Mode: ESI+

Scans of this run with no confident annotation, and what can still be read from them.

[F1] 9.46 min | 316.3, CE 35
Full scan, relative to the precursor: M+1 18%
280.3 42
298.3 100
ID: Ion formula probably C18H38NO3+. This spectrum alone may not be enough to confirm it.

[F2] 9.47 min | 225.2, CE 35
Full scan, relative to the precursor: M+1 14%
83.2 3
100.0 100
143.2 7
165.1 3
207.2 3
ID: Ion formula probably C13H25N2O+. This spectrum alone may not be enough to confirm it.

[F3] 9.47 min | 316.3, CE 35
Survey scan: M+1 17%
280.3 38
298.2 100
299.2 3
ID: Ion formula probably C18H38NO3+. This spectrum alone may not be enough to confirm it.

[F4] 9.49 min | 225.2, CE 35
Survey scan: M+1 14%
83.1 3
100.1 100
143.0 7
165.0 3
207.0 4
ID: Ion formula probably C13H25N2O+. This spectrum alone may not be enough to confirm it.

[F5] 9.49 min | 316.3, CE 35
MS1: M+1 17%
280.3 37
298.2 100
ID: Ion formula probably C18H38NO3+. This spectrum alone may not be enough to confirm it.

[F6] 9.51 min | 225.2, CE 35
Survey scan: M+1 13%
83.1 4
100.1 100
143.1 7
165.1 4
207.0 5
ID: Ion formula probably C13H25N2O+. This spectrum alone may not be enough to confirm it.

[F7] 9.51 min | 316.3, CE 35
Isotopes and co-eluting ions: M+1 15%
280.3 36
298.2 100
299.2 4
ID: Ion formula probably C18H38NO3+. This spectrum alone may not be enough to confirm it. Confidence 0.84.
Ranked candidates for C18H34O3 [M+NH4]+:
- FA 18:1+1O, CCCCCCCCC1OC1CCCCCCCC(=O)O (0.13)
- 10-Oxooctadecanoic acid, CCCCCCCCC(=O)CCCCCCCCC(=O)O (0.05)
- 9-Oxooctadecanoic acid, CCCCCCCCCC(=O)CCCCCCCC(=O)O (0.05)
- not listed (0.77)

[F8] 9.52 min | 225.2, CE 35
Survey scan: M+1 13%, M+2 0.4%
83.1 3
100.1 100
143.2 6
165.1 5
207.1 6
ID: Ion formula probably C13H25N2O+. This spectrum alone may not be enough to confirm it.

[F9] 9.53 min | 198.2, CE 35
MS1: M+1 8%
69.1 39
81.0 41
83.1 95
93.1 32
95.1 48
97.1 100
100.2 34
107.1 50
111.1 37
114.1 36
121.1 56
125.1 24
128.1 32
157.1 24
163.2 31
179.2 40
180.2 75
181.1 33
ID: Ion formula probably C12H24NO+. This spectrum alone may not be enough to confirm it.

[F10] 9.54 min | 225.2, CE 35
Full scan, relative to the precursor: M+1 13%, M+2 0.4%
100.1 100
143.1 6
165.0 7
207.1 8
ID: Ion formula probably C13H25N2O+. This spectrum alone may not be enough to confirm it.

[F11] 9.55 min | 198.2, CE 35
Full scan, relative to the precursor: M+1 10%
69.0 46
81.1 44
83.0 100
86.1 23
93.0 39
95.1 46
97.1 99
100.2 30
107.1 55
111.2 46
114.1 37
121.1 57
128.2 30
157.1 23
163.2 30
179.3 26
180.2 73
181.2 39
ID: Ion formula probably C12H24NO+. This spectrum alone may not be enough to confirm it.

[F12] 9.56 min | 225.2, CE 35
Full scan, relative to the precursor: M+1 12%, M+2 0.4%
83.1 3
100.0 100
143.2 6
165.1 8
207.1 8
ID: Ion formula probably C13H25N2O+. This spectrum alone may not be enough to confirm it.

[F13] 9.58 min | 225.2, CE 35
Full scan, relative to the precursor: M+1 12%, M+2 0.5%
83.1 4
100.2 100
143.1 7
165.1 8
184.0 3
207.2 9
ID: Ion formula probably C13H25N2O+. This spectrum alone may not be enough to confirm it.

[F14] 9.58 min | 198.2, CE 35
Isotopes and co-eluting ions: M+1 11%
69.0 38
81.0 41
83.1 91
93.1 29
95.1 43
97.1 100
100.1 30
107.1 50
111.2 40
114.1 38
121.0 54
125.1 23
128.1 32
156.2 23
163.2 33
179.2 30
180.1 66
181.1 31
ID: Ion formula probably C12H24NO+. This spectrum alone may not be enough to confirm it.

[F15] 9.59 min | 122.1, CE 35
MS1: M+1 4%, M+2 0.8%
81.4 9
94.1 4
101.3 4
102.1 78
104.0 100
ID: Ion formula probably C8H12N+. This spectrum alone may not be enough to confirm it.
